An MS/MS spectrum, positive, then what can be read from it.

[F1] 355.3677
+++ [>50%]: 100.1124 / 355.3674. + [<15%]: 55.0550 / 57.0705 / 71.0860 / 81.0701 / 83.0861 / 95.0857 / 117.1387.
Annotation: [M+H]+ of C22H46N2O; a weak lead is N-(6-aminohexyl)hexadecanamide, CCCCCCCCCCCCCCCC(=O)NCCCCCCN or something close to it. Estimated probability 0.65. Retention time: 6.6 min.
Assigned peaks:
  55.0550 = C4H7+
  57.0705 = C4H9+
  71.0860 = C5H11+
  83.0861 = C6H11+
  100.1124 = C6H14N+
  117.1387 = C6H17N2+
  355.3674 = precursor
Candidates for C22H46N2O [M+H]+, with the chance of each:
  N-(6-aminohexyl)hexadecanamide, CCCCCCCCCCCCCCCC(=O)NCCCCCCN, p=0.65
  other, p=0.35

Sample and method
Instrument: Q Exactive Plus
Preparation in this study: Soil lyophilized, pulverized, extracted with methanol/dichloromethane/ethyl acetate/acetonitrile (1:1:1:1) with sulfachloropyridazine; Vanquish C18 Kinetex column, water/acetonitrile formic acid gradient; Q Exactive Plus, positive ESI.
Material: backyard soil
Extract: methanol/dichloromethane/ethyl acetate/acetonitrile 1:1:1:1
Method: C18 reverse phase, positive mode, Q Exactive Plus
State: CA
Setting: city: Ladera Ranch
Title: Universtiy of Oklahoma USA soils 2019
Keywords: soil, citizen science
